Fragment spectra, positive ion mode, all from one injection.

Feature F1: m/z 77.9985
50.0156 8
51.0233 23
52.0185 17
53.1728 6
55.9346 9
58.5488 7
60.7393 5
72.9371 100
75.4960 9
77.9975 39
Reads as inorganic or metal-containing ion. (p = 0.80). Observed at 795 s.

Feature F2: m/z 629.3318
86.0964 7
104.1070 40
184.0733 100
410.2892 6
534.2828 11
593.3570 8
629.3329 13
Low-mass fragments fit 104.1070 C5H14NO+, 86.0964 C5H12N+. Often a marker: 104.1070 (choline); isomers are possible. No confident formula. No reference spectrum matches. Observed at 796 s.

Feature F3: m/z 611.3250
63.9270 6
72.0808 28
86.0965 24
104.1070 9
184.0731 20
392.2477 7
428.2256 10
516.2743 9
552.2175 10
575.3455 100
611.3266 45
Low-mass fragments fit 104.1070 C5H14NO+, 86.0965 C5H12N+, 72.0808 C4H10N+. No confident formula. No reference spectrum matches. Observed at 796 s.

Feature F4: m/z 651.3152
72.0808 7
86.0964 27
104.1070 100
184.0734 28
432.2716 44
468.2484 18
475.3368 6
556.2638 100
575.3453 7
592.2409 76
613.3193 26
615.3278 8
Precursor loses C3H9N to 592.2409. Low-mass fragments fit 104.1070 C5H14NO+, 86.0964 C5H12N+, 72.0808 C4H10N+. Often a marker: 104.1070 (choline); isomers are possible. No confident formula. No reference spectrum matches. Observed at 797 s.

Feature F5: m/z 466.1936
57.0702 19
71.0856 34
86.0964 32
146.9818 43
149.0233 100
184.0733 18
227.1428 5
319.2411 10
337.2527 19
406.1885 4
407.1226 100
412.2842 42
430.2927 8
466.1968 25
Low-mass fragments fit 86.0964 C5H12N+, 71.0856 C5H11+, 57.0702 C4H9+. No confident formula. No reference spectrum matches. Observed at 797 s.

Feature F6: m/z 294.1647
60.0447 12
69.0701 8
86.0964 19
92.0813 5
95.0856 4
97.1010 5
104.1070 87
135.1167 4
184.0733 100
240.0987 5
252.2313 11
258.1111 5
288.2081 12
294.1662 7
Low-mass fragments fit 104.1070 C5H14NO+, 97.1010 C7H13+, 86.0964 C5H12N+, 69.0701 C5H9+, 60.0447 C2H6NO+. Often a marker: 104.1070 (choline); isomers are possible. No confident formula. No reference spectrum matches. Observed at 799 s.

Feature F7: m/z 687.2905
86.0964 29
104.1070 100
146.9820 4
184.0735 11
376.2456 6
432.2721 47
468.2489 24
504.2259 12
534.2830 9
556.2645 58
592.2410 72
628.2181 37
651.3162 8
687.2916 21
Precursor loses C3H9N to 628.2181. Low-mass fragments fit 104.1070 C5H14NO+, 86.0964 C5H12N+. Often a marker: 104.1070 (choline); isomers are possible. No confident formula. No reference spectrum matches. Observed at 800 s.

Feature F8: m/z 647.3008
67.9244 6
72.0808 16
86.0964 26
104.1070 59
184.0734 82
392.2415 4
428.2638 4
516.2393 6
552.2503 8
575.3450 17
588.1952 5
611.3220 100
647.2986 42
Low-mass fragments fit 104.1070 C5H14NO+, 86.0964 C5H12N+, 72.0808 C4H10N+. Often a marker: 104.1070 (choline); isomers are possible. No confident formula. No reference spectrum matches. Observed at 800 s.

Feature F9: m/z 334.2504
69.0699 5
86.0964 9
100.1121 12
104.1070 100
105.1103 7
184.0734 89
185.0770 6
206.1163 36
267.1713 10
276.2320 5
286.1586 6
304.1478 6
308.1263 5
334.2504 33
Low-mass fragments fit 104.1070 C5H14NO+, 100.1121 C6H14N+, 86.0964 C5H12N+, 69.0699 C5H9+. Often a marker: 104.1070 (choline); isomers are possible. No confident formula. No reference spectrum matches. Observed at 801 s.

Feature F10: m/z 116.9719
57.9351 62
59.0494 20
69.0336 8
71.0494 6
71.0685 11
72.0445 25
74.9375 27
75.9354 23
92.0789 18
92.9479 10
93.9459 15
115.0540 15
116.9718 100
No confident formula. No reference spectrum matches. Observed at 802 s.

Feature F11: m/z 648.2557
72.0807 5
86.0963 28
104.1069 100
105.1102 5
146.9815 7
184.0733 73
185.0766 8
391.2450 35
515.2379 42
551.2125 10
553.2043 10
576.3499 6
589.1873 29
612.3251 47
Low-mass fragments fit 104.1069 C5H14NO+, 86.0963 C5H12N+, 72.0807 C4H10N+. Often a marker: 104.1069 (choline); isomers are possible. No confident formula. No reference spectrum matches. Observed at 802 s.

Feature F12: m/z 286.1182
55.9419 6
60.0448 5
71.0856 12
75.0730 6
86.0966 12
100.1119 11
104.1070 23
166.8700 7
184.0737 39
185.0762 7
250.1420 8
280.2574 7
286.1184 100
Precursor loses HCl to 250.1420. Low-mass fragments fit 104.1070 C5H14NO+, 100.1119 C6H14N+, 86.0966 C5H12N+, 71.0856 C5H11+, 60.0448 C2H6NO+. Often a marker: 104.1070 (choline); isomers are possible. No confident formula. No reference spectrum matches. Observed at 802 s.

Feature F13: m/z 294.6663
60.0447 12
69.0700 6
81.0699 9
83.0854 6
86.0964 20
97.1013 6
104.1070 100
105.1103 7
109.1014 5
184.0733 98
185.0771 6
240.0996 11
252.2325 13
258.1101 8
Low-mass fragments fit 86.0964 C5H12N+, 83.0854 C6H11+, 81.0699 C6H9+, 69.0700 C5H9+, 60.0447 C2H6NO+. No confident formula. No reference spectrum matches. Observed at 802 s.

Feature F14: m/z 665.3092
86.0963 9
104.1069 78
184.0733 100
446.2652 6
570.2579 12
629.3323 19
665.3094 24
Precursor loses HCl to 629.3323. Low-mass fragments fit 104.1069 C5H14NO+, 86.0963 C5H12N+. Often a marker: 104.1069 (choline); isomers are possible. No confident formula. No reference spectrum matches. Observed at 803 s.

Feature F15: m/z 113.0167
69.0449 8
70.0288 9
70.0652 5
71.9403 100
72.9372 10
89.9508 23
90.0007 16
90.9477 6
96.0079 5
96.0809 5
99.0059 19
No confident formula. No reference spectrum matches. Observed at 804 s.

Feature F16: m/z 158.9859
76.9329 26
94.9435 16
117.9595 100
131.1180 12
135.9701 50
Reads as inorganic or metal-containing ion. (p = 0.80). Observed at 804 s.

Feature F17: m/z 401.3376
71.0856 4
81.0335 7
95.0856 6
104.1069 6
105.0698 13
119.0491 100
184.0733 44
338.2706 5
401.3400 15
Low-mass fragments fit 105.0698 C8H9+, 104.1069 C5H14NO+, 95.0856 C7H11+, 81.0335 C5H5O+. No confident formula. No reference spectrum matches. Observed at 807 s.

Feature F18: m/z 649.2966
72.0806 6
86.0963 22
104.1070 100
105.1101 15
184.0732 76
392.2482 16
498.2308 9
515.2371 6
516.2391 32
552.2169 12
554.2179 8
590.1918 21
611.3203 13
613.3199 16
Precursor loses HCl to 613.3199. Low-mass fragments fit 104.1070 C5H14NO+, 86.0963 C5H12N+, 72.0806 C4H10N+. Often a marker: 104.1070 (choline); isomers are possible. No confident formula. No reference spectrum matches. Observed at 807 s.

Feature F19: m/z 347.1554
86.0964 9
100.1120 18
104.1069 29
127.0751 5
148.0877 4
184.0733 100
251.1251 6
Low-mass fragments fit 127.0751 C7H11O2+, 104.1069 C5H14NO+, 100.1120 C6H14N+, 86.0964 C5H12N+. Often a marker: 104.1069 (choline); isomers are possible. No confident formula. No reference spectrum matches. Observed at 808 s.

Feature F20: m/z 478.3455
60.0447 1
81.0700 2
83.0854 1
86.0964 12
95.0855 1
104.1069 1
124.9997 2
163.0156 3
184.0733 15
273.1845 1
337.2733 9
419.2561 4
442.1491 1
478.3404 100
Low-mass fragments fit 104.1069 C5H14NO+, 95.0855 C7H11+, 86.0964 C5H12N+, 83.0854 C6H11+, 81.0700 C6H9+, 60.0447 C2H6NO+. No confident formula. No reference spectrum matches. Observed at 810 s.

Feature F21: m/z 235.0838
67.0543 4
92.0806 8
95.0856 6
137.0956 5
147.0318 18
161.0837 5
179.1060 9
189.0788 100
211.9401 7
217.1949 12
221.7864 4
Precursor loses CH2O2 to 189.0788. Low-mass fragments fit 95.0856 C7H11+. Tentative formulas, best first: C8H16N2O4P+, score 0.19; C9H16ClN2O3+, score 0.16. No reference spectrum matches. Observed at 810 s.

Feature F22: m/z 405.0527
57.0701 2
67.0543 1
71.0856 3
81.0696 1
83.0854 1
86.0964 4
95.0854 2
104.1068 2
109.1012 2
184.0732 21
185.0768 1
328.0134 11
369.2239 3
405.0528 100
Tentative formulas, best first: C13H17N4O7S2+, score 0.58. The first would be C13H16N4O7S2 as [M+H]+. Assuming C13H17N4O7S2+: main product ions: 109.1012 C8H13+, 95.0854 C7H11+, 86.0964 C5H12N+, 83.0854 C6H11+, 81.0696 C6H9+, 71.0856 C5H11+, 67.0543 C5H7+, 57.0701 C4H9+. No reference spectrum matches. Observed at 810 s.

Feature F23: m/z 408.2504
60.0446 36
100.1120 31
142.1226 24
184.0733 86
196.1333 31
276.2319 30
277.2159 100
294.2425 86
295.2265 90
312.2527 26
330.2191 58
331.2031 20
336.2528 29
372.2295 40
Precursor loses 2 H2O to 372.2295. Tentative formulas, best first: C19H39NO6P+, score 0.83; C24H35NNaO3+, score 0.08. The first would be C19H38NO6P as [M+H]+. Assuming C19H39NO6P+: fragment formulas: 372.2295 C19H35NO4P+, 331.2031 C17H32O4P+, 330.2191 C17H33NO3P+, 312.2527 C18H34NO3+, 295.2265 C18H31O3+, 294.2425 C18H32NO2+, 277.2159 C18H29O2+, 276.2319 C18H30NO+, 196.1333 C11H18NO2+, 184.0733 C5H15NO4P+, 142.1226 C8H16NO+, 100.1120 C6H14N+, 60.0446 C2H6NO+. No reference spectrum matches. Observed at 813 s.

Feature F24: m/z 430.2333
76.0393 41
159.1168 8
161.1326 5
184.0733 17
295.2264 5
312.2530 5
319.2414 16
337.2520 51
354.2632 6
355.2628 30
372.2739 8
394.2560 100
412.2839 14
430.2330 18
Precursor loses HCl to 394.2560. Low-mass fragments fit 159.1168 C12H15+, 76.0393 C2H6NO2+. No confident formula. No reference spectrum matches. Observed at 813 s.

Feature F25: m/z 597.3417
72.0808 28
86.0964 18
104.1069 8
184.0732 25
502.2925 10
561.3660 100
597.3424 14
Precursor loses HCl to 561.3660. Low-mass fragments fit 104.1069 C5H14NO+, 86.0964 C5H12N+, 72.0808 C4H10N+. No confident formula. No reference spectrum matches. Observed at 813 s.

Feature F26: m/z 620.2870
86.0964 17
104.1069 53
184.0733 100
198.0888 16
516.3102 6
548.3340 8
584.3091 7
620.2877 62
Low-mass fragments fit 104.1069 C5H14NO+, 86.0964 C5H12N+. Often a marker: 104.1069 (choline); isomers are possible. No confident formula. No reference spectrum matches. Observed at 814 s.

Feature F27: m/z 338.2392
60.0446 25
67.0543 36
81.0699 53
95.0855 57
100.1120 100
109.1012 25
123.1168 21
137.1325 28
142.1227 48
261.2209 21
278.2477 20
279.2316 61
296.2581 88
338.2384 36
Low-mass fragments fit 137.1325 C10H17+, 123.1168 C9H15+, 109.1012 C8H13+, 100.1120 C6H14N+, 95.0855 C7H11+, 81.0699 C6H9+, 67.0543 C5H7+, 60.0446 C2H6NO+. No confident formula. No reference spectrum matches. Observed at 814 s.

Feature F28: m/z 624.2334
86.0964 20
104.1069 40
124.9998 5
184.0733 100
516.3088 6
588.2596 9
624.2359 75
Low-mass fragments fit 104.1069 C5H14NO+, 86.0964 C5H12N+. Often a marker: 104.1069 (choline); isomers are possible. No confident formula. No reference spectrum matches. Observed at 814 s.

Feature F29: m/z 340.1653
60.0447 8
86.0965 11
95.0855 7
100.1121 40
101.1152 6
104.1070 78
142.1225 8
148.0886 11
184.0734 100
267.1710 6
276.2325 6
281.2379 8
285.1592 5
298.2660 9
Low-mass fragments fit 142.1225 C8H16NO+, 104.1070 C5H14NO+, 100.1121 C6H14N+, 95.0855 C7H11+, 86.0965 C5H12N+, 60.0447 C2H6NO+. Often a marker: 104.1070 (choline); isomers are possible. No confident formula. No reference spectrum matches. Observed at 814 s.

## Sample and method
Source: Homo sapiens
Preparation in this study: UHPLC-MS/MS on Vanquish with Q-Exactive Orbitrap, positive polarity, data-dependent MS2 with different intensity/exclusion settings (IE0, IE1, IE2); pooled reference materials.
Sample metadata: material: plasma; method: LC-MS/MS positive, data-dependent MS2 setting IE1
Title: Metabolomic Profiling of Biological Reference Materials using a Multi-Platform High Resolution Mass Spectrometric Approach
Keywords: Metabolomics, Biofluid
